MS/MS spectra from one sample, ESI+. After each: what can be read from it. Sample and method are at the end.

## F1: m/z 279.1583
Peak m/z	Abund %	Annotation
57.0699	5	C4H9+
71.0852	6	C5H11+
80.9475	7
149.0229	100	C8H5O3+
223.0744	4
Which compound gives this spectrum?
Likely formula C16H22O4 ([M+H]+, ion C16H23O4+). Class: Benzene and substituted derivatives. Estimated probability 0.97. Observed at 550 s. Energy setting: 30.
Structure candidates for C16H22O4 [M+H]+, most likely first: Dibutyl phthalate, CCCCOC(=O)c1ccccc1C(=O)OCCCC: 0.30; Diisobutyl phthalate, CC(C)COC(=O)c1ccccc1C(=O)OCC(C)C: 0.17; other: 0.53

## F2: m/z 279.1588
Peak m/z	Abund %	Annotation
57.0699	4	C4H9+
71.0852	4
80.9476	8
149.0230	100	C8H5O3+
167.0340	3
223.0745	4
Best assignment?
Likely formula C16H22O4 ([M+H]+, ion C16H23O4+). Class: Benzene and substituted derivatives. Estimated probability 0.97. Observed at 589 s. Energy setting: 30.
Structure candidates for C16H22O4 [M+H]+, most likely first: Dibutyl phthalate, CCCCOC(=O)c1ccccc1C(=O)OCCCC: 0.30; Diisobutyl phthalate, CC(C)COC(=O)c1ccccc1C(=O)OCC(C)C: 0.17; other: 0.53

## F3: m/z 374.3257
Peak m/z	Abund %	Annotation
60.0808	100	C3H10N+
What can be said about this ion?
Ion formula probably C21H44NO4+. Estimated probability 0.80. Observed at 541 s. Energy setting: 30.

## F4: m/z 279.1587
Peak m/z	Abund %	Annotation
57.0701	4
71.0856	5	C5H11+
80.9476	7
149.0233	100	C8H5O3+
223.0761	4
Best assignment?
Tentatively MEHP, CCCCC(CC)COC(=O)c1ccccc1C(=O)O (C16H22O4, [M+H]+). Class: Benzene and substituted derivatives. Estimated probability 0.65. Observed at 596 s. Energy setting: 30.
Structure candidates for C16H22O4 [M+H]+, most likely first: MEHP, CCCCC(CC)COC(=O)c1ccccc1C(=O)O: 0.65; Octyl hydrogen phthalate, CCCCCCCCOC(=O)c1ccccc1C(=O)O: 0.04; other: 0.31

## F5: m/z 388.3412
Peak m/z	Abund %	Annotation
57.0703	3
74.0962	100	C4H12N+
92.0082	4
163.8314	3
174.0842	4
204.0791	4
326.8586	4
382.0806	4
Best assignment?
Ion formula probably C22H46NO4+. This scan alone may not settle the call. Estimated probability 0.89. Observed at 545 s. Energy setting: 30.

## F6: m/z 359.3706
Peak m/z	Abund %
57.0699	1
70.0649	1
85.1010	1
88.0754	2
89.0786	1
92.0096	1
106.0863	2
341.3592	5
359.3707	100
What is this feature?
Composition C22H48NO2+; not identified further. The selected precursor is its M+1 isotope peak. Estimated probability 0.98. Observed at 545 s. Energy setting: 30.

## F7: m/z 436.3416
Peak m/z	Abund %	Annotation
57.0700	7	C4H9+
67.0143	3
71.0855	15	C5H11+
149.0232	100	C8H5O3+
167.0347	12
Which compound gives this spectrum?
Likely formula C26H42O4 ([M+NH4]+, ion C26H46NO4+). Class: Benzene and substituted derivatives. Estimated probability 0.93. Observed at 566 s. Energy setting: 30.
Structure candidates for C26H42O4 [M+NH4]+, most likely first: Dinonyl phthalate, CCCCCCCCCOC(=O)c1ccccc1C(=O)OCCCCCCCCC: 0.11; Octyl decyl phthalate, CCCCCCCCCCOC(=O)c1ccccc1C(=O)OCCCCCCCC: 0.05; 1-O-heptyl 2-O-undecyl benzene-1,2-dicarboxylate, CCCCCCCCCCCOC(=O)c1ccccc1C(=O)OCCCCCCC: 0.04; bis(2-ethylheptyl) benzene-1,2-dicarboxylate, CCCCCC(CC)COC(=O)c1ccccc1C(=O)OCC(CC)CCCCC: 0.03; other: 0.77

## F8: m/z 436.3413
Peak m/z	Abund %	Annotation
57.0701	7	C4H9+
71.0855	14	C5H11+
92.0100	10
149.0229	100	C8H5O3+
160.9061	5
167.0332	15	C8H7O4+
310.2812	6
358.4005	5
375.3149	5
394.8609	5
Which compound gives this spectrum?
Likely formula C26H42O4 ([M+NH4]+, ion C26H46NO4+). Class: Benzene and substituted derivatives. Estimated probability 0.91. Observed at 541 s. Energy setting: 30.
Structure candidates for C26H42O4 [M+NH4]+, most likely first: Dinonyl phthalate, CCCCCCCCCOC(=O)c1ccccc1C(=O)OCCCCCCCCC: 0.11; Octyl decyl phthalate, CCCCCCCCCCOC(=O)c1ccccc1C(=O)OCCCCCCCC: 0.05; 1-O-heptyl 2-O-undecyl benzene-1,2-dicarboxylate, CCCCCCCCCCCOC(=O)c1ccccc1C(=O)OCCCCCCC: 0.04; bis(2-ethylheptyl) benzene-1,2-dicarboxylate, CCCCCC(CC)COC(=O)c1ccccc1C(=O)OCC(CC)CCCCC: 0.03; other: 0.77

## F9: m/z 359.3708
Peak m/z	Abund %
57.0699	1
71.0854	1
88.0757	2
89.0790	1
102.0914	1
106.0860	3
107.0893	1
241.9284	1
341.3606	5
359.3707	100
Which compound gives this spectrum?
Composition C22H48NO2+; not identified further. The selected precursor is its M+1 isotope peak. Observed at 552 s. Energy setting: 30.

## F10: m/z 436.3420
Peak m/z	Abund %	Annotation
57.0702	6	C4H9+
70.9675	3
71.0858	14	C5H11+
149.0233	100	C8H5O3+
167.0347	16
What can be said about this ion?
Likely formula C26H42O4 ([M+NH4]+, ion C26H46NO4+). Class: Benzene and substituted derivatives. Estimated probability 0.93. Observed at 572 s. Energy setting: 30.
Structure candidates for C26H42O4 [M+NH4]+, most likely first: Dinonyl phthalate, CCCCCCCCCOC(=O)c1ccccc1C(=O)OCCCCCCCCC: 0.11; Octyl decyl phthalate, CCCCCCCCCCOC(=O)c1ccccc1C(=O)OCCCCCCCC: 0.05; 1-O-heptyl 2-O-undecyl benzene-1,2-dicarboxylate, CCCCCCCCCCCOC(=O)c1ccccc1C(=O)OCCCCCCC: 0.04; bis(2-ethylheptyl) benzene-1,2-dicarboxylate, CCCCCC(CC)COC(=O)c1ccccc1C(=O)OCC(CC)CCCCC: 0.03; other: 0.77

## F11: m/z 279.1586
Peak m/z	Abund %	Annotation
57.0698	6	C4H9+
71.0854	6	C5H11+
80.9476	7
149.0230	100	C8H5O3+
167.0331	5	C8H7O4+
What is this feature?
Likely formula C16H22O4 ([M+H]+, ion C16H23O4+). Class: Benzene and substituted derivatives. Estimated probability 0.97. Observed at 563 s. Energy setting: 30.
Structure candidates for C16H22O4 [M+H]+, most likely first: Dibutyl phthalate, CCCCOC(=O)c1ccccc1C(=O)OCCCC: 0.30; Diisobutyl phthalate, CC(C)COC(=O)c1ccccc1C(=O)OCC(C)C: 0.17; other: 0.53

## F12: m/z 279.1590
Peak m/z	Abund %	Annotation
57.0702	7	C4H9+
71.0857	5	C5H11+
80.9477	9
149.0233	100	C8H5O3+
167.0341	3
223.0757	4
Best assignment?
Likely formula C16H22O4 ([M+H]+, ion C16H23O4+). Class: Benzene and substituted derivatives. Estimated probability 0.97. Observed at 583 s. Energy setting: 30.
Structure candidates for C16H22O4 [M+H]+, most likely first: Dibutyl phthalate, CCCCOC(=O)c1ccccc1C(=O)OCCCC: 0.30; Diisobutyl phthalate, CC(C)COC(=O)c1ccccc1C(=O)OCC(C)C: 0.17; other: 0.53

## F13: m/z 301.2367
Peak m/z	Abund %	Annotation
69.0701	6	C5H9+
81.0695	11	C6H9+
121.1010	34	C9H13+
139.1116	71	C9H15O+
149.0954	11	C10H13O+
157.1230	8
167.1068	6
185.1163	14	C10H17O3+
203.1270	100	C10H19O4+ (loss of C7H14)
259.1891	25	C14H27O4+ (loss of C3H6)
Best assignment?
Likely formula C17H32O4 ([M+H]+, ion C17H33O4+). Class: Fatty Acyls. Estimated probability 0.82. Observed at 547 s. Energy setting: 30.
Structure candidates for C17H32O4 [M+H]+, most likely first: 10-O-butyl 1-O-propyl decanedioate, CCCCOC(=O)CCCCCCCCC(=O)OCCC: 0.23; 10-O-(2-methylpropyl) 1-O-propyl decanedioate, CCCOC(=O)CCCCCCCCC(=O)OCC(C)C: 0.03; other: 0.74

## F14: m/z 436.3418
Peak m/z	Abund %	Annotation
57.0699	9	C4H9+
71.0854	16	C5H11+
149.0229	100	C8H5O3+
167.0338	17	C8H7O4+
What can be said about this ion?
Likely formula C26H42O4 ([M+NH4]+, ion C26H46NO4+). Class: Benzene and substituted derivatives. Estimated probability 0.93. Observed at 579 s. Energy setting: 30.
Structure candidates for C26H42O4 [M+NH4]+, most likely first: Dinonyl phthalate, CCCCCCCCCOC(=O)c1ccccc1C(=O)OCCCCCCCCC: 0.11; Octyl decyl phthalate, CCCCCCCCCCOC(=O)c1ccccc1C(=O)OCCCCCCCC: 0.05; 1-O-heptyl 2-O-undecyl benzene-1,2-dicarboxylate, CCCCCCCCCCCOC(=O)c1ccccc1C(=O)OCCCCCCC: 0.04; bis(2-ethylheptyl) benzene-1,2-dicarboxylate, CCCCCC(CC)COC(=O)c1ccccc1C(=O)OCC(CC)CCCCC: 0.03; other: 0.77

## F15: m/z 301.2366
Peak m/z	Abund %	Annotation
69.0698	5	C5H9+
81.0696	9	C6H9+
111.1166	6	C8H15+
121.1006	34	C9H13+
139.1111	61	C9H15O+
149.0964	7	C10H13O+
157.1214	7	C9H17O2+
185.1173	10	C10H17O3+
203.1276	100	C10H19O4+ (loss of C7H14)
259.1900	22	C14H27O4+ (loss of C3H6)
What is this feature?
Likely formula C17H32O4 ([M+H]+, ion C17H33O4+). Class: Fatty Acyls. Estimated probability 0.82. Observed at 541 s. Energy setting: 30.
Structure candidates for C17H32O4 [M+H]+, most likely first: 10-O-butyl 1-O-propyl decanedioate, CCCCOC(=O)CCCCCCCCC(=O)OCCC: 0.23; 10-O-(2-methylpropyl) 1-O-propyl decanedioate, CCCOC(=O)CCCCCCCCC(=O)OCC(C)C: 0.03; other: 0.74

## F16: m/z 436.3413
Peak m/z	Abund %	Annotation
57.0700	9	C4H9+
71.0852	8	C5H11+
100.9371	5
149.0229	100	C8H5O3+
149.1742	5
167.0331	16	C8H7O4+
337.8022	6
356.0088	6
What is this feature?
Likely formula C26H42O4 ([M+NH4]+, ion C26H46NO4+). Class: Benzene and substituted derivatives. Estimated probability 0.92. Observed at 547 s. Energy setting: 30.
Structure candidates for C26H42O4 [M+NH4]+, most likely first: Dinonyl phthalate, CCCCCCCCCOC(=O)c1ccccc1C(=O)OCCCCCCCCC: 0.11; Octyl decyl phthalate, CCCCCCCCCCOC(=O)c1ccccc1C(=O)OCCCCCCCC: 0.05; 1-O-heptyl 2-O-undecyl benzene-1,2-dicarboxylate, CCCCCCCCCCCOC(=O)c1ccccc1C(=O)OCCCCCCC: 0.04; bis(2-ethylheptyl) benzene-1,2-dicarboxylate, CCCCCC(CC)COC(=O)c1ccccc1C(=O)OCC(CC)CCCCC: 0.03; other: 0.77

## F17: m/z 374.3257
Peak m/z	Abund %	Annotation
60.0808	100	C3H10N+
Which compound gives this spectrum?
Ion formula probably C21H44NO4+. Estimated probability 0.83. Observed at 554 s. Energy setting: 30.

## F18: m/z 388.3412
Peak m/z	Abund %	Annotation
57.0699	4
74.0962	100	C4H12N+
94.9609	3
173.9020	4
272.7499	3
373.3846	4
What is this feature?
Ion formula probably C22H46NO4+. Estimated probability 0.51. Observed at 551 s. Energy setting: 30.

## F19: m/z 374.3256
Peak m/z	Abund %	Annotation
60.0809	100	C3H10N+
What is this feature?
Ion formula probably C21H44NO4+. Estimated probability 0.86. Observed at 548 s. Energy setting: 30.

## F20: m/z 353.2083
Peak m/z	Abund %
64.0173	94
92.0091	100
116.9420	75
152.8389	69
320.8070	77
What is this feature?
Composition C18H34KO4+; not identified further. This ion alone may not settle the call. Some main peaks are unassigned, so the spectrum may be mixed. Observed at 543 s. Energy setting: 30.

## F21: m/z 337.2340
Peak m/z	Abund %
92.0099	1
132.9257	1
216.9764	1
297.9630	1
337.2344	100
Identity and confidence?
Composition C18H34NaO4+; not identified further. This ion alone may not settle the call. Observed at 550 s. Energy setting: 30.

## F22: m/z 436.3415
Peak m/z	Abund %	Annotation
57.0700	10	C4H9+
71.0855	13	C5H11+
86.1007	3
92.0105	5
120.9838	4
149.0231	100	C8H5O3+
167.0340	16	C8H7O4+
190.9323	4
350.0554	4
419.0919	4
Which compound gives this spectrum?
Likely formula C26H42O4 ([M+NH4]+, ion C26H46NO4+). Class: Benzene and substituted derivatives. Estimated probability 0.92. Observed at 560 s. Energy setting: 30.
Structure candidates for C26H42O4 [M+NH4]+, most likely first: Dinonyl phthalate, CCCCCCCCCOC(=O)c1ccccc1C(=O)OCCCCCCCCC: 0.11; Octyl decyl phthalate, CCCCCCCCCCOC(=O)c1ccccc1C(=O)OCCCCCCCC: 0.05; 1-O-heptyl 2-O-undecyl benzene-1,2-dicarboxylate, CCCCCCCCCCCOC(=O)c1ccccc1C(=O)OCCCCCCC: 0.04; bis(2-ethylheptyl) benzene-1,2-dicarboxylate, CCCCCC(CC)COC(=O)c1ccccc1C(=O)OCC(CC)CCCCC: 0.03; other: 0.77

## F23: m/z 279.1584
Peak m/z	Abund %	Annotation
57.0699	8	C4H9+
71.0852	5	C5H11+
80.9477	10
149.0230	100	C8H5O3+
223.0734	4
Annotation?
Tentatively MEHP, CCCCC(CC)COC(=O)c1ccccc1C(=O)O (C16H22O4, [M+H]+). Class: Benzene and substituted derivatives. Estimated probability 0.65. Observed at 556 s. Energy setting: 30.
Structure candidates for C16H22O4 [M+H]+, most likely first: MEHP, CCCCC(CC)COC(=O)c1ccccc1C(=O)O: 0.65; Octyl hydrogen phthalate, CCCCCCCCOC(=O)c1ccccc1C(=O)O: 0.04; other: 0.31

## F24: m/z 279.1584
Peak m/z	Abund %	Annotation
57.0700	3
80.9475	8
149.0231	100	C8H5O3+
223.0742	3
What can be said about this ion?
Likely formula C16H22O4 ([M+H]+, ion C16H23O4+). Class: Benzene and substituted derivatives. Estimated probability 0.98. Observed at 543 s. Energy setting: 30.
Structure candidates for C16H22O4 [M+H]+, most likely first: Dibutyl phthalate, CCCCOC(=O)c1ccccc1C(=O)OCCCC: 0.30; Diisobutyl phthalate, CC(C)COC(=O)c1ccccc1C(=O)OCC(C)C: 0.17; other: 0.53

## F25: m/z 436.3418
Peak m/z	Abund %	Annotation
57.0700	6	C4H9+
71.0856	20	C5H11+
74.0508	3
92.0087	5
149.0232	100	C8H5O3+
167.0338	15	C8H7O4+
169.1545	3
173.1292	3
Which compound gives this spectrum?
Likely formula C26H42O4 ([M+NH4]+, ion C26H46NO4+). Class: Benzene and substituted derivatives. Estimated probability 0.93. Observed at 591 s. Energy setting: 30.
Structure candidates for C26H42O4 [M+NH4]+, most likely first: Dinonyl phthalate, CCCCCCCCCOC(=O)c1ccccc1C(=O)OCCCCCCCCC: 0.11; Octyl decyl phthalate, CCCCCCCCCCOC(=O)c1ccccc1C(=O)OCCCCCCCC: 0.05; 1-O-heptyl 2-O-undecyl benzene-1,2-dicarboxylate, CCCCCCCCCCCOC(=O)c1ccccc1C(=O)OCCCCCCC: 0.04; bis(2-ethylheptyl) benzene-1,2-dicarboxylate, CCCCCC(CC)COC(=O)c1ccccc1C(=O)OCC(CC)CCCCC: 0.03; other: 0.77

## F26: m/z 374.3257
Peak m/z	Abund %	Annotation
58.9173	6
60.0808	100	C3H10N+
92.0103	8
168.1499	7
Annotation?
Ion formula probably C21H44NO4+. Estimated probability 0.77. Observed at 561 s. Energy setting: 30.

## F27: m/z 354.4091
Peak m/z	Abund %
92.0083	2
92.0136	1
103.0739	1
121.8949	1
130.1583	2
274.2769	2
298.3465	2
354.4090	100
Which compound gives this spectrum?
Composition C24H52N+; not identified further. Observed at 585 s. Energy setting: 30.

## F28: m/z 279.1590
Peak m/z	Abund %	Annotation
57.0699	6	C4H9+
71.0855	5	C5H11+
80.9474	8
149.0230	100	C8H5O3+
223.0760	4
What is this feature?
Tentatively MEHP, CCCCC(CC)COC(=O)c1ccccc1C(=O)O (C16H22O4, [M+H]+). Class: Benzene and substituted derivatives. Estimated probability 0.65. Observed at 576 s. Energy setting: 30.
Structure candidates for C16H22O4 [M+H]+, most likely first: MEHP, CCCCC(CC)COC(=O)c1ccccc1C(=O)O: 0.65; Octyl hydrogen phthalate, CCCCCCCCOC(=O)c1ccccc1C(=O)O: 0.04; other: 0.31

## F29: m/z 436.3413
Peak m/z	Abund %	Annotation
52.9072	4
57.0698	5	C4H9+
63.9551	4
71.0852	14	C5H11+
92.0083	8
97.9389	5
149.0231	100	C8H5O3+
167.0328	8	C8H7O4+
209.9331	6
410.7160	5
Annotation?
Likely formula C26H42O4 ([M+NH4]+, ion C26H46NO4+). Class: Benzene and substituted derivatives. Estimated probability 0.91. Observed at 553 s. Energy setting: 30.
Structure candidates for C26H42O4 [M+NH4]+, most likely first: Dinonyl phthalate, CCCCCCCCCOC(=O)c1ccccc1C(=O)OCCCCCCCCC: 0.11; Octyl decyl phthalate, CCCCCCCCCCOC(=O)c1ccccc1C(=O)OCCCCCCCC: 0.05; 1-O-heptyl 2-O-undecyl benzene-1,2-dicarboxylate, CCCCCCCCCCCOC(=O)c1ccccc1C(=O)OCCCCCCC: 0.04; bis(2-ethylheptyl) benzene-1,2-dicarboxylate, CCCCCC(CC)COC(=O)c1ccccc1C(=O)OCC(CC)CCCCC: 0.03; other: 0.77

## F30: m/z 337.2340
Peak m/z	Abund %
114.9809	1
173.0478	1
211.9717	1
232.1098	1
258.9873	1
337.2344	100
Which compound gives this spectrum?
Composition C18H34NaO4+; not identified further. This ion alone may not settle the call. Observed at 556 s. Energy setting: 30.

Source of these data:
Organism or sample type: Mus musculus
MS platform: Thermo Q Exactive Orbitrap
Genotype: wild type
Dose: 100 uM
Strain: 3T3-L1
Material: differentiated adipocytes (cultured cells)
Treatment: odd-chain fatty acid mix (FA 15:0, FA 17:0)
Time: 96 h
Study: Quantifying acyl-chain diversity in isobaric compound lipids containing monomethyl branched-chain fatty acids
